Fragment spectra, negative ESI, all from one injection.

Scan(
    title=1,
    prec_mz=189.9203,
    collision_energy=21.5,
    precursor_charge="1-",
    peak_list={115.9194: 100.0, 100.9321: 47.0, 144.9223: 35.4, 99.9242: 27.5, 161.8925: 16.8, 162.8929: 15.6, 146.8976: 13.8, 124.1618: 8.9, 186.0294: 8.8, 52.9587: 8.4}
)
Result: Likely inorganic or metal-containing ion. Estimated probability 0.80. Retention 15.1 min.

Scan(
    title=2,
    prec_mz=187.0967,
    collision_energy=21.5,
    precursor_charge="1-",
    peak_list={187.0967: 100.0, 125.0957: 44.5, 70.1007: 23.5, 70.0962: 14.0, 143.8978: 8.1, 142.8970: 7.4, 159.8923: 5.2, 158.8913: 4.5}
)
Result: Likely inorganic or metal-containing ion. This scan alone may not settle the call. Estimated probability 0.78. Retention 15.1 min.

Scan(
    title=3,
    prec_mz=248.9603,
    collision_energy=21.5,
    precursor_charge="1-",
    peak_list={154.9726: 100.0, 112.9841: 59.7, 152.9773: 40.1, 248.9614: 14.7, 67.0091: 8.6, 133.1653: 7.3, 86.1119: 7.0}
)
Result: Likely inorganic or metal-containing ion. Estimated probability 0.80. Retention 15.1 min.

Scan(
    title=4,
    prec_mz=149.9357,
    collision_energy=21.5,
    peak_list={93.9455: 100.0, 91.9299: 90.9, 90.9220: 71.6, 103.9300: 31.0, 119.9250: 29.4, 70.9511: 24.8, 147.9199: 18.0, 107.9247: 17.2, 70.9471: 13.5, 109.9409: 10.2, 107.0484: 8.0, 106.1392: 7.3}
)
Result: Likely inorganic or metal-containing ion. Estimated probability 0.80. Retention 15.1 min.

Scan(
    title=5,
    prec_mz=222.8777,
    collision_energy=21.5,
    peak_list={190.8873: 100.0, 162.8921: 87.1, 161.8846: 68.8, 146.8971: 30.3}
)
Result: Likely inorganic or metal-containing ion. Estimated probability 0.80. Retention 15.1 min.

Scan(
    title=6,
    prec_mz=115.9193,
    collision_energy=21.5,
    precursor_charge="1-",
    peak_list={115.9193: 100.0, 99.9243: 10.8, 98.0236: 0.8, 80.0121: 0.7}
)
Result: Likely inorganic or metal-containing ion. This scan alone may not settle the call. Estimated probability 0.78. Retention 15.1 min.

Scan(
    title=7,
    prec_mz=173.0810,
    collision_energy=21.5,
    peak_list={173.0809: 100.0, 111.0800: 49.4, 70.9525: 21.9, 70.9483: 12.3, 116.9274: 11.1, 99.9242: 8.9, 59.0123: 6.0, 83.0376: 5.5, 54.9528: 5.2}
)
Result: Likely inorganic or metal-containing ion. This scan alone may not settle the call. Estimated probability 0.78. Retention 15.1 min.

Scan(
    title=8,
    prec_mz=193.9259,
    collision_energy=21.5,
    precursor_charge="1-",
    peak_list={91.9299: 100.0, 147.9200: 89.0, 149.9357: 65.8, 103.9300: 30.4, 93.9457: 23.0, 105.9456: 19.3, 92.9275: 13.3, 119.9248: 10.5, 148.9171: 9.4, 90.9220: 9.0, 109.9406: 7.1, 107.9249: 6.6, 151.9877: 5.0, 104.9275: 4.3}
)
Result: Likely inorganic or metal-containing ion. Estimated probability 0.80. Retention 15.2 min.

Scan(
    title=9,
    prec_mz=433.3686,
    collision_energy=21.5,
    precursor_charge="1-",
    peak_list={433.3686: (100.0, "precursor"), 389.3784: (7.4, "C27H49O-"), 53.0030: (0.8, "C3HO-"), 195.9453: 0.7}
)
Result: Likely formula C28H50O3 ([M-H]-, ion C28H49O3-). Estimated probability 0.74. Retention 15.2 min.

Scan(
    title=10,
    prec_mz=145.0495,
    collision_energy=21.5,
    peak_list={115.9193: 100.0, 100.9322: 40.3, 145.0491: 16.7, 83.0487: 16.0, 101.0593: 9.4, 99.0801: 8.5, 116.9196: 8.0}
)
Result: Likely inorganic or metal-containing ion. Estimated probability 0.80. The spectrum may be mixed. Retention 15.2 min.

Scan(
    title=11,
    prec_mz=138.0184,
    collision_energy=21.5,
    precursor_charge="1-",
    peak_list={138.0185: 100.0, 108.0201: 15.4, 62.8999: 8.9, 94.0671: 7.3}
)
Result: Likely inorganic or metal-containing ion. This scan alone may not settle the call. Estimated probability 0.78. Retention 15.2 min.

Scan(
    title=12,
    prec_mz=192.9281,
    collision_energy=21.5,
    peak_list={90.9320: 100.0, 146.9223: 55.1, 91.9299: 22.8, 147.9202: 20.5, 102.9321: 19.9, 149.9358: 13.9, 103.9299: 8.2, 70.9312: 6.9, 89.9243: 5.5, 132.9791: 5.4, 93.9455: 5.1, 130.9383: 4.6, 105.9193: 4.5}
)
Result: Likely inorganic or metal-containing ion. Estimated probability 0.80. Retention 15.2 min.

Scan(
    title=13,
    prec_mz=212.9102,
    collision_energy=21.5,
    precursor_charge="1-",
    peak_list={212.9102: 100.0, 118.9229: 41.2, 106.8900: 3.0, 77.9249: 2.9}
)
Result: Likely inorganic or metal-containing ion. This scan alone may not settle the call. Estimated probability 0.78. Retention 15.2 min.

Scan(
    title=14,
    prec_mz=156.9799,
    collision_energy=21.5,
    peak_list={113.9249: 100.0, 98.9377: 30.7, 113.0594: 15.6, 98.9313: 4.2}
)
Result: Likely inorganic or metal-containing ion. Estimated probability 0.80. Retention 15.2 min.

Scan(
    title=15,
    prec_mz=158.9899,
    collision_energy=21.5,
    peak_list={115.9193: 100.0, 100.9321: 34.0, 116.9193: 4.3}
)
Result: Likely inorganic or metal-containing ion. Estimated probability 0.80. The spectrum may be mixed. Retention 15.2 min.

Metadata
Organism or sample type: Solanum lycopersicum
Acquired on: Thermo Q Exactive Plus Orbitrap
Study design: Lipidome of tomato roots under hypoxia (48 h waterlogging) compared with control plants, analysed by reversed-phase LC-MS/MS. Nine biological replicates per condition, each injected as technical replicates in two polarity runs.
This injection: treatment: hypoxia (48 h waterlogging); extract: isopropanol/chloroform/methanol lipid extraction; method: C30 reversed phase, negative mode; strain: Moneymaker; material: roots
Data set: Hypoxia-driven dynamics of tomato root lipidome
